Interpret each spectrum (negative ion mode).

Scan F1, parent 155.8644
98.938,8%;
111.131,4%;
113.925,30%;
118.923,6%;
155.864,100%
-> Likely inorganic or metal-containing ion. RT = 0.4 min Energy setting: 21.5.

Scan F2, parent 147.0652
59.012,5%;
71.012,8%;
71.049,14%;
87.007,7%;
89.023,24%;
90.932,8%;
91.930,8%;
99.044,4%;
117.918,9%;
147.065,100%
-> Not annotated. RT = 1.0 min Energy setting: 21.5.

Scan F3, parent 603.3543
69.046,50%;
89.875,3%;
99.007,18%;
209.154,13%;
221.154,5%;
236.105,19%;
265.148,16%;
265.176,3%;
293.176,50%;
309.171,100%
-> Not annotated. RT = 1.2 min Energy setting: 21.5.

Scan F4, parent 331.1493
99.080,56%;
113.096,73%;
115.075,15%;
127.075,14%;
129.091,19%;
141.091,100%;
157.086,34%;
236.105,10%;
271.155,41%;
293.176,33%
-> Best ion formula, uncertain: C17H26ClO4-. What was isolated is the M+2 isotope of that ion. The spectrum may be mixed. RT = 1.2 min Energy setting: 21.5.

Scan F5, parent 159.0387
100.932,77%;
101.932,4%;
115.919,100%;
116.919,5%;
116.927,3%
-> Likely inorganic or metal-containing ion. The spectrum may be mixed. RT = 3.3 min Energy setting: 21.5.

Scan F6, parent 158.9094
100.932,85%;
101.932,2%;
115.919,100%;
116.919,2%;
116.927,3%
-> Likely inorganic or metal-containing ion. The spectrum may be mixed. RT = 3.3 min Energy setting: 21.5.

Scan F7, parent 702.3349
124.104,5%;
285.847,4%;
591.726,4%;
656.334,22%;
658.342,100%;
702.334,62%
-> Formula candidates: C42H48F3NO3P- (score 0.82, explains 70%); C37H54NO8P2- (score 0.14, explains 70%). If right, neutral C42H49F3NO3P, [M-H]-. RT = 3.4 min Energy setting: 21.5.

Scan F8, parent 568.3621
56.481,3%;
56.483,6%;
70.451,21%;
113.678,3%;
152.453,3%;
183.566,3%;
186.452,3%;
212.839,4%;
283.264,28% <C18H35O2->;
508.341,100% <C25H51NO7P- loss of C2H4O2>
-> Composition C27H55NO9P-; not identified further. Class: Glycerophospholipids. RT = 4.8 min Energy setting: 21.5.

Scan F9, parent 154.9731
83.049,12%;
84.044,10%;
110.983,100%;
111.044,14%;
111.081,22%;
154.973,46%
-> Likely inorganic or metal-containing ion. RT = 4.8 min Energy setting: 21.5.

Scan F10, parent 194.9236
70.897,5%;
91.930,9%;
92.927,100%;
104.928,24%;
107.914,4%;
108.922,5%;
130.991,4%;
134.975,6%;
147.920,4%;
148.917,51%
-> Likely inorganic or metal-containing ion. RT = 5.8 min Energy setting: 21.5.

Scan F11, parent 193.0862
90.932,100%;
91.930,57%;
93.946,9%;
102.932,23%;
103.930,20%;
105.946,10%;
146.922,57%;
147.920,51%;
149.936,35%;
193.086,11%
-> Likely inorganic or metal-containing ion. The spectrum may be mixed. RT = 6.0 min Energy setting: 21.5.

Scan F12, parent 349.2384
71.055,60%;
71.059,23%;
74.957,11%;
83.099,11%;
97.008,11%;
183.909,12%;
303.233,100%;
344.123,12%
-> Composition C21H33O4-; not identified further. Much of the strong signal is not assigned to this ion. RT = 6.0 min Energy setting: 21.5.

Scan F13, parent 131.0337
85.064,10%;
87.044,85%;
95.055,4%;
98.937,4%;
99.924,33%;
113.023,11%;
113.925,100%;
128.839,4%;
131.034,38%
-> Losses from the precursor: CO2 to 87.044. The spectrum may be mixed. RT = 8.8 min Energy setting: 21.5.

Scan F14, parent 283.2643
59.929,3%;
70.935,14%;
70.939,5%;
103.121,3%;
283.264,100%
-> Best ion formula, uncertain: C18H35O2-. RT = 9.1 min Energy setting: 21.5.

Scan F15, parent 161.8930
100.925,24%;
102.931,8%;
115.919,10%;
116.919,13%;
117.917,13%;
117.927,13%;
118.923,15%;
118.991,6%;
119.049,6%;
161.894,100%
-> Likely inorganic or metal-containing ion. The spectrum may be mixed. RT = 10.0 min Energy setting: 21.5.

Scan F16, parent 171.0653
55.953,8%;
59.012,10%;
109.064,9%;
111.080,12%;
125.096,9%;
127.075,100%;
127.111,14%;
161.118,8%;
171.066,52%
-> Losses from the precursor: CO2 to 127.075. RT = 11.5 min Energy setting: 21.5.

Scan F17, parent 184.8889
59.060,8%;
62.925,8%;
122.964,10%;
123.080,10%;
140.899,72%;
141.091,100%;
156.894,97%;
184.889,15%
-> Losses from the precursor: CO to 156.894, CO2 to 140.899. The spectrum may be mixed. RT = 11.7 min Energy setting: 21.5.

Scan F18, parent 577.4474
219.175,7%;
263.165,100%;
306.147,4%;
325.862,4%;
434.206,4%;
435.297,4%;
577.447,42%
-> Formula candidates: C35H61O6- (score 0.69, explains 58%). If C35H61O6-: fragment formulas: 263.165 C16H23O3-, 219.175 C15H23O-. RT = 12.5 min Energy setting: 21.5.

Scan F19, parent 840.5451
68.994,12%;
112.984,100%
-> Best ion formula, uncertain: C43H77F3NO11-. This ion alone may not settle the call. RT = 12.7 min Energy setting: 21.5.

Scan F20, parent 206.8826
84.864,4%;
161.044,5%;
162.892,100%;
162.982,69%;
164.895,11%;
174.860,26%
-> Likely inorganic or metal-containing ion. The spectrum may be mixed. RT = 16.0 min Energy setting: 21.5.

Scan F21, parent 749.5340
70.080,8%;
70.085,12%;
112.984,3%;
115.919,3%;
152.994,6%;
160.892,5%;
255.233,54% <C16H31O2->;
283.264,18% <C18H35O2->;
419.257,5% <C21H40O6P->;
749.534,100% <precursor>
-> Best ion formula, uncertain: C40H78O10P-. RT = 16.6 min Energy setting: 21.5.

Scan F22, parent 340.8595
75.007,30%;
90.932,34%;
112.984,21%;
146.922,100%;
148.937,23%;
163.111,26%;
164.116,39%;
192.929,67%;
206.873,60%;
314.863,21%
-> Likely inorganic or metal-containing ion. The spectrum may be mixed. RT = 18.8 min Energy setting: 21.5.

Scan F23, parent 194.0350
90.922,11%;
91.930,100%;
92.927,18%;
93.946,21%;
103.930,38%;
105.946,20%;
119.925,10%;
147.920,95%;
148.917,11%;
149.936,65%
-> Likely inorganic or metal-containing ion. The spectrum may be mixed. RT = 18.9 min Energy setting: 21.5.

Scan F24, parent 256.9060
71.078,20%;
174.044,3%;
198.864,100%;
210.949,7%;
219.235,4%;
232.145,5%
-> Likely inorganic or metal-containing ion. RT = 19.4 min Energy setting: 21.5.

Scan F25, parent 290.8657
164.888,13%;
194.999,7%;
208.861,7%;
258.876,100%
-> Likely inorganic or metal-containing ion. RT = 20.2 min Energy setting: 21.5.

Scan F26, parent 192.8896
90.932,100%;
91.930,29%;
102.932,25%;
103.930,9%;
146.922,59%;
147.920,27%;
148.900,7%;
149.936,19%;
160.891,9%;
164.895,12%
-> Likely inorganic or metal-containing ion. The spectrum may be mixed. RT = 21.2 min Energy setting: 21.5.

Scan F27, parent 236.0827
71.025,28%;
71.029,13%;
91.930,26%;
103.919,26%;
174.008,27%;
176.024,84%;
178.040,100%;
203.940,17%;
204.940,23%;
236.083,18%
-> Unknown. The spectrum may be mixed. RT = 22.2 min Energy setting: 21.5.

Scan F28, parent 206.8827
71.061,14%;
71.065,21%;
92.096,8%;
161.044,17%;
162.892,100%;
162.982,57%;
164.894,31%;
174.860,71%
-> Likely inorganic or metal-containing ion. The spectrum may be mixed. RT = 23.3 min Energy setting: 21.5.

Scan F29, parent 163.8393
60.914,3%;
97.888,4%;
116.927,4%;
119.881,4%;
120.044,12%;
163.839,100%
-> Likely inorganic or metal-containing ion. RT = 25.4 min Energy setting: 21.5.

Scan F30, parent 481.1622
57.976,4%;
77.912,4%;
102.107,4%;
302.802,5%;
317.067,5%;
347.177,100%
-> Formula candidates: C23H30O9P- (score 0.27, explains 60%). RT = 27.7 min Energy setting: 21.5.

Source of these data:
Sample origin: Solanum lycopersicum
Acquired on: Thermo Q Exactive Plus Orbitrap
Study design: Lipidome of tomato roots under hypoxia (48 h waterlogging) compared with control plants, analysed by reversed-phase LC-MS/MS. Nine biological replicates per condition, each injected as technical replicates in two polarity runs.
Run details: extract: isopropanol/chloroform/methanol lipid extraction; material: roots; method: C30 reversed phase, negative mode; treatment: hypoxia (48 h waterlogging); strain: Moneymaker
Data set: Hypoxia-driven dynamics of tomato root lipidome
